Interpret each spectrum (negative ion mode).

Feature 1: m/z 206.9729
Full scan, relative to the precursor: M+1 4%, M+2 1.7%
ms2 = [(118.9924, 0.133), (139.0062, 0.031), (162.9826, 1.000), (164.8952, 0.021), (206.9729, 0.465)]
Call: Likely inorganic or metal-containing ion. Estimated probability 0.80. Elutes at 18.5 min. Energy setting: 25.

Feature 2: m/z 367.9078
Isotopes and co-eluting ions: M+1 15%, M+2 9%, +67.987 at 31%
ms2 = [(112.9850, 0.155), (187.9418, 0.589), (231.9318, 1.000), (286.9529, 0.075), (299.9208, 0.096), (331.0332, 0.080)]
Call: Likely inorganic or metal-containing ion. Estimated probability 0.80. Elutes at 18.5 min. Energy setting: 25.

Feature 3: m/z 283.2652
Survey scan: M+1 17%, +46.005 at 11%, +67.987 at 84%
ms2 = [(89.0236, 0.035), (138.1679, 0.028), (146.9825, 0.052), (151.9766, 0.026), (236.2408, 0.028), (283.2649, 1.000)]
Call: Best ion formula, uncertain: C18H35O2-. Elutes at 18.5 min. Energy setting: 25.

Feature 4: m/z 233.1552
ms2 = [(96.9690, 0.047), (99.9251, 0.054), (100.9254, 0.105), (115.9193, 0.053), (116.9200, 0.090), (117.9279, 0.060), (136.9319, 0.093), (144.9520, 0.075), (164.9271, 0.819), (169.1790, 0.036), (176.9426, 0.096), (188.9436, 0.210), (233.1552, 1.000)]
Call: Likely inorganic or metal-containing ion. Estimated probability 0.80. The spectrum may be mixed. Elutes at 18.5 min. Energy setting: 25.

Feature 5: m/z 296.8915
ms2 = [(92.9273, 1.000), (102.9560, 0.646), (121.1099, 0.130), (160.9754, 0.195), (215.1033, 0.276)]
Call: Likely inorganic or metal-containing ion. Estimated probability 0.65. The spectrum may be mixed. Elutes at 18.5 min. Energy setting: 25.

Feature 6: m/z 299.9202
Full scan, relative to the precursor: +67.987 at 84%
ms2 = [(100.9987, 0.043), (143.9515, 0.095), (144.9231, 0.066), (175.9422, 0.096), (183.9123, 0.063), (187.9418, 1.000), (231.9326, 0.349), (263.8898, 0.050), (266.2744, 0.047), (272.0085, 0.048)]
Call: Likely inorganic or metal-containing ion. Estimated probability 0.80. Elutes at 18.5 min. Energy setting: 25.

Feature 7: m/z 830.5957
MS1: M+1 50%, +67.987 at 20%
ms2 = [(174.0979, 0.170), (214.9501, 0.394), (224.7878, 0.161), (281.2500, 1.000, "C18H33O2-"), (770.5903, 0.205)]
Call: A weak lead: PC 36:2, C44H84NO8P, [M+HCOO]-. A better scan would help confirm this. Estimated probability 0.58. Elutes at 18.5 min. Energy setting: 25.

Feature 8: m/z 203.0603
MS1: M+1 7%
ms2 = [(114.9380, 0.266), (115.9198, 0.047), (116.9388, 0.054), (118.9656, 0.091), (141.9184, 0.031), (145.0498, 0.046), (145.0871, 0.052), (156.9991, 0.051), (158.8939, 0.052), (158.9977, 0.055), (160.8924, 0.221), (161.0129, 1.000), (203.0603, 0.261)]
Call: Precursor loses C3H6 to 161.0129. No confident formula. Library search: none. Elutes at 18.5 min. Energy setting: 25.

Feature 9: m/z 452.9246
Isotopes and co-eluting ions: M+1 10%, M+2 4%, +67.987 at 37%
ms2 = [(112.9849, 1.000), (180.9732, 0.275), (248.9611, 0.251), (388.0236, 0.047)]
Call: Likely inorganic or metal-containing ion. Estimated probability 0.80. Elutes at 18.5 min. Energy setting: 25.

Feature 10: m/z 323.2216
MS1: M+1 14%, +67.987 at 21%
ms2 = [(102.9557, 0.211), (119.9462, 0.087), (129.9758, 0.048), (182.9796, 0.042), (191.0229, 0.047), (216.1390, 0.065), (222.9832, 0.038), (255.2337, 1.000, "C16H31O2- loss of CHNaO2"), (255.2621, 0.070), (265.1489, 0.105), (323.2229, 0.377, "precursor")]
Call: [M-H+HCOONa]- of C16H32O2; a weak lead is Palmitic acid, CCCCCCCCCCCCCCCC(=O)O or something close to it. Another ion of the same compound would help confirm this. Estimated probability 0.68. Elutes at 18.5 min. Energy setting: 25.

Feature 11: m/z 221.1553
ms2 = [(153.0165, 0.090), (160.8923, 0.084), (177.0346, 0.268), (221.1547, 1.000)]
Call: Composition C14H21O2-; not identified further. Possibly formed in the source. The spectrum may be mixed. Elutes at 18.5 min. Energy setting: 25.

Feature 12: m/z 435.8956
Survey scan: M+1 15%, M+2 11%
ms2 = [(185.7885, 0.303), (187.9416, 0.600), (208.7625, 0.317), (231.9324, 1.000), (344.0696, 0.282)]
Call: Likely inorganic or metal-containing ion. Estimated probability 0.65. Elutes at 18.5 min. Energy setting: 25.

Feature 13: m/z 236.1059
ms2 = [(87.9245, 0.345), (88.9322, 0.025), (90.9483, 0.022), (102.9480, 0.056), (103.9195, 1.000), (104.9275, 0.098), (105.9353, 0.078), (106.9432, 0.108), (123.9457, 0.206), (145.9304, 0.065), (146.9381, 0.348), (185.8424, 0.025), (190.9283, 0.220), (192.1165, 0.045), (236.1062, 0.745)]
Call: Likely inorganic or metal-containing ion. Estimated probability 0.80. The spectrum may be mixed. Elutes at 18.5 min. Energy setting: 25.

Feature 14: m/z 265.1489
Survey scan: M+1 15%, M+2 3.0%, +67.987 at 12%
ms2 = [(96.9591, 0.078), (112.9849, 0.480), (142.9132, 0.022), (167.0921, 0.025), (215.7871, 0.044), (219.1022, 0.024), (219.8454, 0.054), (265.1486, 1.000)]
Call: Best ion formula, uncertain: C12H25O4S-. Elutes at 18.5 min. Energy setting: 25.

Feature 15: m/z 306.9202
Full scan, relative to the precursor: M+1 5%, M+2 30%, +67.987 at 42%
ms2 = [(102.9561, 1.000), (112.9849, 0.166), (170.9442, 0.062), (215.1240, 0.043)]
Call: Likely inorganic or metal-containing ion. Estimated probability 0.80. Elutes at 18.5 min. Energy setting: 25.

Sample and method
Sample origin: Homo sapiens
Instrument: ABI Sciex 6600 TripleTOF
Study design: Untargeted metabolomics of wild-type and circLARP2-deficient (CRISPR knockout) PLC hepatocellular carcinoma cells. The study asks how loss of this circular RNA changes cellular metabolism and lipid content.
Preparation in this study: Cells washed with PBS, extracted with cold methanol/acetonitrile (1:1), dried, redissolved in acetonitrile/water; HILIC (BEH Amide) with ammonium acetate/hydroxide and acetonitrile gradient; AB Sciex 6600 TripleTOF, positive and negative modes.
Run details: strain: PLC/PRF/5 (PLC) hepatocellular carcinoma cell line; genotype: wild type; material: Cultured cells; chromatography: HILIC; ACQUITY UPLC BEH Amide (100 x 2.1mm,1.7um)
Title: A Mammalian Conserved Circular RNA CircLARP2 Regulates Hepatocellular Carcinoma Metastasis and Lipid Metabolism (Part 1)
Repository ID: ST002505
